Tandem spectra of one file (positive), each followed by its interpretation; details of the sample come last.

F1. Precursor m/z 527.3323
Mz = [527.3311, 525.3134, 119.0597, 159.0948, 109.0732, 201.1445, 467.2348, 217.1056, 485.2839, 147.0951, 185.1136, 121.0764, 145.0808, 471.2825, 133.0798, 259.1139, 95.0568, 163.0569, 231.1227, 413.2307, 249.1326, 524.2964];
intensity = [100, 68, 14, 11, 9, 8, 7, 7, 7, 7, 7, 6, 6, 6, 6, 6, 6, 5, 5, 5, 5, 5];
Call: Precursor loses C3H6 to 485.2839. Small ions: 121.0764 C7H9N2+. It comes off at 255 s.

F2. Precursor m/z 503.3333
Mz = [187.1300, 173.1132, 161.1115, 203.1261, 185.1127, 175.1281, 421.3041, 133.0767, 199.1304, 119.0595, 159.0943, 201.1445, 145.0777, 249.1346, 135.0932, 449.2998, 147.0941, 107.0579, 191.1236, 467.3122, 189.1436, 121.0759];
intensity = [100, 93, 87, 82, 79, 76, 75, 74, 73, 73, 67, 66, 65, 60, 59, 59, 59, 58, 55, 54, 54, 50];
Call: Precursor loses 2 H2O to 467.3122, 3 H2O to 449.2998. Small ions: 121.0759 C7H9N2+. It comes off at 259 s.

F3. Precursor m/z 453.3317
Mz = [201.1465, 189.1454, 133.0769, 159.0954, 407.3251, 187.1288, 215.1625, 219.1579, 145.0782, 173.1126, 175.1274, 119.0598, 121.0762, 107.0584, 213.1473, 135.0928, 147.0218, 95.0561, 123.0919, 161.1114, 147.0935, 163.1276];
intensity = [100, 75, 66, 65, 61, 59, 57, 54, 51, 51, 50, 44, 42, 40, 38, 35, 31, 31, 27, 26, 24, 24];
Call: Precursor loses CH2O2 to 407.3251. Small ions: 123.0919 C7H11N2+, 121.0762 C7H9N2+. It comes off at 265 s.

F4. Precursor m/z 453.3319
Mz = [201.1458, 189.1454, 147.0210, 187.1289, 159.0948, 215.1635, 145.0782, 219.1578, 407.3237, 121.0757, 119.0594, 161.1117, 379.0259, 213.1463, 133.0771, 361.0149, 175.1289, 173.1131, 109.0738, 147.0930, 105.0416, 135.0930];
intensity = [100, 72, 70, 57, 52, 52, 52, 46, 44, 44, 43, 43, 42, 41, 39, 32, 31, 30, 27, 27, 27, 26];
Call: Small ions: 121.0757 C7H9N2+. It comes off at 268 s.

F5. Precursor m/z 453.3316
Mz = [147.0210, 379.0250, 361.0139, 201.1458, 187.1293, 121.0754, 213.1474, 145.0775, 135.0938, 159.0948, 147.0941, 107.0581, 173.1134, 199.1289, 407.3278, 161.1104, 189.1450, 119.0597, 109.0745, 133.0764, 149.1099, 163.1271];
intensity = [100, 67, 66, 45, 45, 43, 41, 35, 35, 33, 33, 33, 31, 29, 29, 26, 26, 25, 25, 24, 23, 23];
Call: Small ions: 133.0764 C8H9N2+. It comes off at 269 s.

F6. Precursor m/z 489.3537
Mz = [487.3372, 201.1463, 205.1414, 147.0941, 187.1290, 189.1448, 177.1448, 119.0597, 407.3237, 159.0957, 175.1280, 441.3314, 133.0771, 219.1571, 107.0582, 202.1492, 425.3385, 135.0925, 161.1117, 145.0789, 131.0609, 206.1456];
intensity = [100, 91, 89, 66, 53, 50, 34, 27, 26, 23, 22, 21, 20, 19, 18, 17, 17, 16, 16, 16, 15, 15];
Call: Small ions: 131.0609 C8H7N2+. It comes off at 275 s.

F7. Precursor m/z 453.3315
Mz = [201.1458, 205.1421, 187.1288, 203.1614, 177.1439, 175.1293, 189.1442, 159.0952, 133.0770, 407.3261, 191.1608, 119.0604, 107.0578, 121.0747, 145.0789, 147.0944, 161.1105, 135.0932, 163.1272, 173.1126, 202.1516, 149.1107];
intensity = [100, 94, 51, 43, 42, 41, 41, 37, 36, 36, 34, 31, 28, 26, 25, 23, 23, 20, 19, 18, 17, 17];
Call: Precursor loses CH2O2 to 407.3261. Small ions: 119.0604 C7H7N2+. It comes off at 276 s.

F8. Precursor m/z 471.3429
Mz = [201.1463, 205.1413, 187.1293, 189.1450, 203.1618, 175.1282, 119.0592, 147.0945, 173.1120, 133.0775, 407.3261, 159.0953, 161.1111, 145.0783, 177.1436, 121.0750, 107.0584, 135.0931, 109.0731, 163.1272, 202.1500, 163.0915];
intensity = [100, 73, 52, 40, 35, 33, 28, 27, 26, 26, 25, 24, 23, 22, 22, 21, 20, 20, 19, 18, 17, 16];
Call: Precursor loses CH2O2 + H2O to 407.3261. It comes off at 276 s.

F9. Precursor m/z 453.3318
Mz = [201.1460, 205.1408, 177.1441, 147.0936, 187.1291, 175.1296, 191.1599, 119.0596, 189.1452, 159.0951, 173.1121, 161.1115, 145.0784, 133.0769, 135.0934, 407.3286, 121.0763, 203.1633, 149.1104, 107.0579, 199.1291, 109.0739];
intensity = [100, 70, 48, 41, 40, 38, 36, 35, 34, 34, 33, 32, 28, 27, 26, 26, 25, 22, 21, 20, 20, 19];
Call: Small ions: 121.0763 C7H9N2+. It comes off at 277 s.

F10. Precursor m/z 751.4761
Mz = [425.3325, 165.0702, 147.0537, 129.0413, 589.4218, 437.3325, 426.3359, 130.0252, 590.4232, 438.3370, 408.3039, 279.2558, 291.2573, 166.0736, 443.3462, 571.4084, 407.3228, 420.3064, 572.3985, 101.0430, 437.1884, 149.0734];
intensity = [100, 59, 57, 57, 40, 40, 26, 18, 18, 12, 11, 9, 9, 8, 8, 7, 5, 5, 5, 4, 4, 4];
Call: Precursor loses C6H10O5 to 589.4218. Small ions: 165.0702 C13H9+. It comes off at 286 s.

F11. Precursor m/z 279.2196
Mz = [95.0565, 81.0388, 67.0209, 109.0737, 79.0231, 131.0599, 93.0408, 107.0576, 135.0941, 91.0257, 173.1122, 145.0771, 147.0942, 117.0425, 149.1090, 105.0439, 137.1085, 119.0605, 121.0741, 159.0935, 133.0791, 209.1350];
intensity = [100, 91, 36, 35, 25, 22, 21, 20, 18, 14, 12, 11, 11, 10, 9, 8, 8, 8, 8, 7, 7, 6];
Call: Small ions: 119.0605 C7H7N2+. It comes off at 303 s.

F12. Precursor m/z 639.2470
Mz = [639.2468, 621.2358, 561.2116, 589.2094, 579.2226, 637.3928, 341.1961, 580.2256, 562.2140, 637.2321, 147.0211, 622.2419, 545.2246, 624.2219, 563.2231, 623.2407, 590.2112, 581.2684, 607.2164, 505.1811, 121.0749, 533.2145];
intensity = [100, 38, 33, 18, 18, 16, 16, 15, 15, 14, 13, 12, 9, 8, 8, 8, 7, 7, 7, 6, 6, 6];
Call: Likely formula C35H34N4O8 ([M+H]+, ion C35H35N4O8+). It comes off at 305 s.

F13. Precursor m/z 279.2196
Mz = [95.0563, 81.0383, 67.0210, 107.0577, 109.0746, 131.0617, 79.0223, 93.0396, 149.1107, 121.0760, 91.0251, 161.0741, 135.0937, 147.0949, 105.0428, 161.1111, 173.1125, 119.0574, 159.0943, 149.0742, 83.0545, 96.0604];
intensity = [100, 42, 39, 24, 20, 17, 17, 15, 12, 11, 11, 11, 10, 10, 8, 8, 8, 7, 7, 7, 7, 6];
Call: Small ions: 121.0760 C7H9N2+. It comes off at 306 s.

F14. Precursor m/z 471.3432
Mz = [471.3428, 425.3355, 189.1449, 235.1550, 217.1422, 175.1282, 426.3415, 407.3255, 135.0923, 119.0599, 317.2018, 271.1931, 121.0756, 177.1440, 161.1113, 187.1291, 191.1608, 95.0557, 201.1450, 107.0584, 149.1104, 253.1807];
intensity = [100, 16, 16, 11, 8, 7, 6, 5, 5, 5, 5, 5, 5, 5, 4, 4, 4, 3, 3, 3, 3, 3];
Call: Precursor loses CH2O2 + H2O to 407.3255. Small ions: 121.0756 C7H9N2+, 119.0599 C7H7N2+. It comes off at 307 s.

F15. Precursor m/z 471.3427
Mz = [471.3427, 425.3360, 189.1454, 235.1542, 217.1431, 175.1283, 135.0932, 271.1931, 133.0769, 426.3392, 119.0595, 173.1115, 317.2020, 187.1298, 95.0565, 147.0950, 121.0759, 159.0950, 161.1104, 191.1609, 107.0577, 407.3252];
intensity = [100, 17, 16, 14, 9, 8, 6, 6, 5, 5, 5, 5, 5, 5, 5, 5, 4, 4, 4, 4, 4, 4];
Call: Precursor loses CH2O2 to 425.3360, CH2O2 + H2O to 407.3252. Small ions: 121.0759 C7H9N2+. It comes off at 309 s.

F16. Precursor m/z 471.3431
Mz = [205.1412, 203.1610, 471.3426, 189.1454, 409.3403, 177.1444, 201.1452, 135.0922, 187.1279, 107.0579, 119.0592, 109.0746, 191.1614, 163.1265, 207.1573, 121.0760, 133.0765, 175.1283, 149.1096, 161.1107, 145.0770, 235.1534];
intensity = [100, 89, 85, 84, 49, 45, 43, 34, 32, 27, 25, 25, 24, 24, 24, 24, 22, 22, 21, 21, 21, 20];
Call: Small ions: 133.0765 C8H9N2+, 121.0760 C7H9N2+. It comes off at 311 s.

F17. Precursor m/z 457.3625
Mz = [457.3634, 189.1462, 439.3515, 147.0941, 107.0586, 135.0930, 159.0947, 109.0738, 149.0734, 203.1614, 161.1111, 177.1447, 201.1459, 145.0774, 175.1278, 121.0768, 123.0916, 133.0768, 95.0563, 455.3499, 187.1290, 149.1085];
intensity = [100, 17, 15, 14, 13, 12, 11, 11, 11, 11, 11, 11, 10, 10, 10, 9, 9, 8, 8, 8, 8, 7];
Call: Precursor loses H2O to 439.3515. Small ions: 123.0916 C7H11N2+. It comes off at 317 s.

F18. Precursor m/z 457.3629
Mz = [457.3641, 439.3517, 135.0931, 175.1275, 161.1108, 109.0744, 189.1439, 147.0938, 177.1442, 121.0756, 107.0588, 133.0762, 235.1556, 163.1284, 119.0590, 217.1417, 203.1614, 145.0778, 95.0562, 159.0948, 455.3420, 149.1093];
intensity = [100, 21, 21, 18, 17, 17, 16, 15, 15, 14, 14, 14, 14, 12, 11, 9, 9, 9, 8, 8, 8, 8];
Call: Precursor loses H2O to 439.3517. Small ions: 133.0762 C8H9N2+, 121.0756 C7H9N2+. It comes off at 317 s.

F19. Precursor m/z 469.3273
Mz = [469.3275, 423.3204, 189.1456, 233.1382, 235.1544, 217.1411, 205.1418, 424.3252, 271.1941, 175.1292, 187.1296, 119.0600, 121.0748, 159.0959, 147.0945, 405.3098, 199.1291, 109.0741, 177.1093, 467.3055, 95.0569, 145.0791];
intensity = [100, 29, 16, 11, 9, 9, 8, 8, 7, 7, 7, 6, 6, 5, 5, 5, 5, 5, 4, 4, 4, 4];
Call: Precursor loses CH2O2 to 423.3204, CH2O2 + H2O to 405.3098. Small ions: 119.0600 C7H7N2+. It comes off at 321 s.

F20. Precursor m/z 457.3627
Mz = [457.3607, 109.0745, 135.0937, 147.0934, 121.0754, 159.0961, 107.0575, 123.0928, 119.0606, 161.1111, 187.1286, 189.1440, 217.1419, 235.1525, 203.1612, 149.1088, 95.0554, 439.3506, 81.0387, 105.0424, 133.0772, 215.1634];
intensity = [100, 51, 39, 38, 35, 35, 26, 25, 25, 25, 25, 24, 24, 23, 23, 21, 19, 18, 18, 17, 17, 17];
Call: Precursor loses H2O to 439.3506. Small ions: 119.0606 C7H7N2+. It comes off at 321 s.

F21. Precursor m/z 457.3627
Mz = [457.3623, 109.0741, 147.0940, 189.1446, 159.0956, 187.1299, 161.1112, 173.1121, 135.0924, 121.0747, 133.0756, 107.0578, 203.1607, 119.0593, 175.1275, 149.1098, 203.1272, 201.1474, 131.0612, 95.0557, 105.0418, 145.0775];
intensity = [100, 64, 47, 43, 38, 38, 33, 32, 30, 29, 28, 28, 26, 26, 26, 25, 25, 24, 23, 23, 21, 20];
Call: Small ions: 133.0756 C8H9N2+. It comes off at 323 s.

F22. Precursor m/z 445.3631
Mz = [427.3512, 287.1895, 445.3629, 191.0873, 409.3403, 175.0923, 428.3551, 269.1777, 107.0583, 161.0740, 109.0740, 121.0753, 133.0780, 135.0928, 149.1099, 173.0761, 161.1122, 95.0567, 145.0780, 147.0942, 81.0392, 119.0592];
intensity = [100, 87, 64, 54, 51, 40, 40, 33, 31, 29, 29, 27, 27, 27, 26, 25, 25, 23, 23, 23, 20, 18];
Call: Precursor loses H2O to 427.3512, 2 H2O to 409.3403. It comes off at 329 s.

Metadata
Source: Trachymyrmex septentrionalis and its fungal garden
Instrument: impact HD
Study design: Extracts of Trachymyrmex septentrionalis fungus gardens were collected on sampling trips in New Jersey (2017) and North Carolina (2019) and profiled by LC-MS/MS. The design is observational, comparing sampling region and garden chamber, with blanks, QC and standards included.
This injection: material: fungus garden; extract: dichloromethane:methanol 2:1; latitude and longitude as deposited: 35.86 N, 78.76 W
Study: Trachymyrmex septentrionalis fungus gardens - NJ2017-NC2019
